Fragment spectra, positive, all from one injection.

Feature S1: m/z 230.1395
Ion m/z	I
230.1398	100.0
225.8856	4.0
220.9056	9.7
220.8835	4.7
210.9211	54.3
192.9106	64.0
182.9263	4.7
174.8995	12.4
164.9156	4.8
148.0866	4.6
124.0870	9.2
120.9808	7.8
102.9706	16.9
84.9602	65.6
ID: Best ion formula, uncertain: C12H16N5+. Some main peaks are unassigned, so the spectrum may be mixed. tR 0.1 min.

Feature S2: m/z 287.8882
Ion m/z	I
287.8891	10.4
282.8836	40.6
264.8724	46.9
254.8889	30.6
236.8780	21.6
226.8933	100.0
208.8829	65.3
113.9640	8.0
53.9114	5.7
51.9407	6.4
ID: Reads as inorganic or metal-containing ion. tR 0.1 min.

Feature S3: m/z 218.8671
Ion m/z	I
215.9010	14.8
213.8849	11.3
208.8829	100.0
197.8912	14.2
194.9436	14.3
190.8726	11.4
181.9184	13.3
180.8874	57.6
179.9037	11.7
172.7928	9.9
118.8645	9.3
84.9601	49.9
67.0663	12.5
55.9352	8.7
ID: Reads as inorganic or metal-containing ion. tR 0.1 min.

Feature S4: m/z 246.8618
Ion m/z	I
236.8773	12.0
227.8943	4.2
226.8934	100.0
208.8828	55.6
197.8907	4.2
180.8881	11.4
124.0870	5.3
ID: Reads as inorganic or metal-containing ion. tR 0.1 min.

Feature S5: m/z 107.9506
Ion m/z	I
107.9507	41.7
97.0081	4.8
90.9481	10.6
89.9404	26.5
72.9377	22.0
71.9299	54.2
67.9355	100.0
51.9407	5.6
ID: Reads as inorganic or metal-containing ion. tR 0.1 min.

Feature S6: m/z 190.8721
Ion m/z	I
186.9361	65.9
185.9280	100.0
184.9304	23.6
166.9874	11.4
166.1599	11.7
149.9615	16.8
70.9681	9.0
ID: Reads as inorganic or metal-containing ion. tR 0.1 min.

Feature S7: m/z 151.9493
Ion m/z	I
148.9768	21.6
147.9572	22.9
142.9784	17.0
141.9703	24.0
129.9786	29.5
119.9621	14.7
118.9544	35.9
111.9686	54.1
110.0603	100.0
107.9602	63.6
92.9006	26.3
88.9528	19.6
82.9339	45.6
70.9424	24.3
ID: Reads as inorganic or metal-containing ion. tR 0.1 min.

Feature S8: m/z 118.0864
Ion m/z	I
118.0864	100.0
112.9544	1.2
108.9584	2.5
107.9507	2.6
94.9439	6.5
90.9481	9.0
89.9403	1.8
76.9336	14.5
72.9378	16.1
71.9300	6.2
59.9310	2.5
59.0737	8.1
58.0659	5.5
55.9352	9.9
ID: Best ion formula, uncertain: C5H12NO2+. tR 0.1 min.

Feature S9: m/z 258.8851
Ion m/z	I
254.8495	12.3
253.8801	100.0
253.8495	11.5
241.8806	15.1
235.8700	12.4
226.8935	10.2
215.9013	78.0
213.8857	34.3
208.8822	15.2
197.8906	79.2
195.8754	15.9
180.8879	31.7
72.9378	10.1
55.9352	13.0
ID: Reads as inorganic or metal-containing ion. tR 0.1 min.

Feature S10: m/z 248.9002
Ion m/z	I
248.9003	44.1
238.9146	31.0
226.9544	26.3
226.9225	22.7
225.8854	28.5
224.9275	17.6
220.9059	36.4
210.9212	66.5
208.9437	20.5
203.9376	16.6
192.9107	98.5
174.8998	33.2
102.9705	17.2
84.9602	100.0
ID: Reads as inorganic or metal-containing ion. tR 0.2 min.

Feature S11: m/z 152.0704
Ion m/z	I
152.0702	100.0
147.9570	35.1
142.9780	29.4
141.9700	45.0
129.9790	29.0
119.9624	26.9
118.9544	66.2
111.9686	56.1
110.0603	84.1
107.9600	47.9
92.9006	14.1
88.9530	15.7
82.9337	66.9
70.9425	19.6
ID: Ion C8H10NO2+, likely [M+H]+ of C8H9NO2; structure open. Some main peaks are unassigned, so the spectrum may be mixed. tR 0.2 min.

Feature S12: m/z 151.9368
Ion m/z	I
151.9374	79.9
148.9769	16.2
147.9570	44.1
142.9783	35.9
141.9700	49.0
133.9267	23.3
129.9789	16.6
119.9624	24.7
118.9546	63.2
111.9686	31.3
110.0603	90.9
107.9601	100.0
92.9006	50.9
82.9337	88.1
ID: Reads as inorganic or metal-containing ion. tR 0.3 min.

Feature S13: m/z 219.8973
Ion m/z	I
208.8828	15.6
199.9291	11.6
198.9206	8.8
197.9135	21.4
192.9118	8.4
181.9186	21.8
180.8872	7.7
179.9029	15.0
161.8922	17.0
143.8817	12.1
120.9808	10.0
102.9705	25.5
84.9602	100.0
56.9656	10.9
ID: Reads as inorganic or metal-containing ion. tR 0.3 min.

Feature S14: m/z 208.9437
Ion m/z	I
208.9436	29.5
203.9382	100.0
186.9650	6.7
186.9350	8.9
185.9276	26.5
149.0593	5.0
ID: Reads as inorganic or metal-containing ion. tR 0.3 min.

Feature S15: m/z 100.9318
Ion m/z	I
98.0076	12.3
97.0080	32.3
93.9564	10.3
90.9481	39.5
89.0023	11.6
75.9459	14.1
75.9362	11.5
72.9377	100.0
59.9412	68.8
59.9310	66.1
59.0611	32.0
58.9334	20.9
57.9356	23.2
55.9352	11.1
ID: Reads as inorganic or metal-containing ion. tR 0.3 min.

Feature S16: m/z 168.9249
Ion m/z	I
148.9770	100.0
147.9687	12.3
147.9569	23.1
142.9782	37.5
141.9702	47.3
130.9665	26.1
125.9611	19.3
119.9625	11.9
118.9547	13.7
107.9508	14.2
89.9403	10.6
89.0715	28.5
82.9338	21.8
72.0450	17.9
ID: Reads as inorganic or metal-containing ion. tR 0.3 min.

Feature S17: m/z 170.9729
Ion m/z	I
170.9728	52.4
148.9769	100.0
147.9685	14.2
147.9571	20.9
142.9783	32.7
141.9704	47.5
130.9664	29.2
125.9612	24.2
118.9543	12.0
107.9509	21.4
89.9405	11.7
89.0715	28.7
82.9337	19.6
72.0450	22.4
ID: Reads as inorganic or metal-containing ion. tR 0.4 min.

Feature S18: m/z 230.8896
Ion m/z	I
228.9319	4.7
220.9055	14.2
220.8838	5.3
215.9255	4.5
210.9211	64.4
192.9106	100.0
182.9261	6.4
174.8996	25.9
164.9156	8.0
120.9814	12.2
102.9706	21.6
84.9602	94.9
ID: Reads as inorganic or metal-containing ion. tR 0.5 min.

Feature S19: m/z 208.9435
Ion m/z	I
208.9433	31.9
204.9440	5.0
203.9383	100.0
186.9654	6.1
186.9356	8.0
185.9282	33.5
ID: Reads as inorganic or metal-containing ion. tR 0.8 min.

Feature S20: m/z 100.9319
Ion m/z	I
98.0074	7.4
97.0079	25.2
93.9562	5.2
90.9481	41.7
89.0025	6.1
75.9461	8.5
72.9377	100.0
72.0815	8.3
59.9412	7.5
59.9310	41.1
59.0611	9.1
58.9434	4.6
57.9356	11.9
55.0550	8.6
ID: Reads as inorganic or metal-containing ion. tR 0.9 min.

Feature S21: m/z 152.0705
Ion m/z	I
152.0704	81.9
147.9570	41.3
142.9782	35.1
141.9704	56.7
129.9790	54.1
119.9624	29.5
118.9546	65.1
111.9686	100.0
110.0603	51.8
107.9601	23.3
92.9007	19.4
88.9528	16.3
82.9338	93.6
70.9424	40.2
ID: Ion C8H10NO2+, likely [M+H]+ of C8H9NO2; structure open. Some main peaks are unassigned, so the spectrum may be mixed. tR 0.9 min.

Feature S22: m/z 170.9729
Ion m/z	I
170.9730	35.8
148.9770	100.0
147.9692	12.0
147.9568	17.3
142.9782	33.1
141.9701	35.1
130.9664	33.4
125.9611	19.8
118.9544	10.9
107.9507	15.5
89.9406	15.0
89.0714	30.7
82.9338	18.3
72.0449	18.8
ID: Reads as inorganic or metal-containing ion. tR 1.0 min.

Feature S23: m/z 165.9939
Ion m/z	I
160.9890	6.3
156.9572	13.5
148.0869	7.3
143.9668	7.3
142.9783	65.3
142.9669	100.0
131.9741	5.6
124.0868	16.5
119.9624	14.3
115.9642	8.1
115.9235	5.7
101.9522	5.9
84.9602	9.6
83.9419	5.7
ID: Reads as inorganic or metal-containing ion. tR 1.1 min.

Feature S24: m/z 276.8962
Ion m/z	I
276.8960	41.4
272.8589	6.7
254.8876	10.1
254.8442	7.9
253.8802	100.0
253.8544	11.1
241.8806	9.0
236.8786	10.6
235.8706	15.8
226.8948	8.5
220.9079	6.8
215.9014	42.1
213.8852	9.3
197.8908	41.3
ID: Reads as inorganic or metal-containing ion. tR 1.1 min.

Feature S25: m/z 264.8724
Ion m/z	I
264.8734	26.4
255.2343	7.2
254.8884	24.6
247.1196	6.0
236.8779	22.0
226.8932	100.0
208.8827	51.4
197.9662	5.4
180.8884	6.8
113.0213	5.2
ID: Reads as inorganic or metal-containing ion. tR 1.1 min.

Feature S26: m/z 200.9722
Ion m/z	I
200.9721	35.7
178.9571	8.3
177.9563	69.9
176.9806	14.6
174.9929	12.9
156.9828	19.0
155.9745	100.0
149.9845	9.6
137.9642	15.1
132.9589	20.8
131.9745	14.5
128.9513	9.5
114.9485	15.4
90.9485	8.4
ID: Reads as inorganic or metal-containing ion. tR 1.1 min.

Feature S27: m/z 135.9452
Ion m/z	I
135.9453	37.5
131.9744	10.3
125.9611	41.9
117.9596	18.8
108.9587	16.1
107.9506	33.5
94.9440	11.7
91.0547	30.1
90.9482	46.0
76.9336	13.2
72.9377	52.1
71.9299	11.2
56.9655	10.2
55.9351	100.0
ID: Reads as inorganic or metal-containing ion. tR 1.1 min.

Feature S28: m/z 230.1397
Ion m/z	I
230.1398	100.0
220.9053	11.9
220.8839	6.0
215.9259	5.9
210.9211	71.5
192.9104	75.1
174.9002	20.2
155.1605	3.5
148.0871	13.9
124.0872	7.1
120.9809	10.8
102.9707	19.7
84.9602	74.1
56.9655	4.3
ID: Best ion formula, uncertain: C12H16N5+. Some main peaks are unassigned, so the spectrum may be mixed. tR 1.1 min.

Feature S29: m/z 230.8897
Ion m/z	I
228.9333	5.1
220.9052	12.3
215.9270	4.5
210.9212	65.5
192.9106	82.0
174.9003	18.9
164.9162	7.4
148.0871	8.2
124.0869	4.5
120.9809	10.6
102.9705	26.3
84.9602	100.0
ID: Reads as inorganic or metal-containing ion. tR 1.2 min.

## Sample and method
Study organism: Rattus norvegicus
MS platform: Q Exactive
Study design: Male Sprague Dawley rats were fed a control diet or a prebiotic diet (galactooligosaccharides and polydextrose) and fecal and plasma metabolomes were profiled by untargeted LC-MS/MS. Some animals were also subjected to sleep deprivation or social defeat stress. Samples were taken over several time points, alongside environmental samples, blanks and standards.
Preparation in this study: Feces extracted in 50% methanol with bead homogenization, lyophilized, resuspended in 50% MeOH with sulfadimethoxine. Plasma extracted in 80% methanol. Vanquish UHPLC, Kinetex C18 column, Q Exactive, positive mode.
Method: wash method
Study: ONR Primary - Stool and Plasma
Tags: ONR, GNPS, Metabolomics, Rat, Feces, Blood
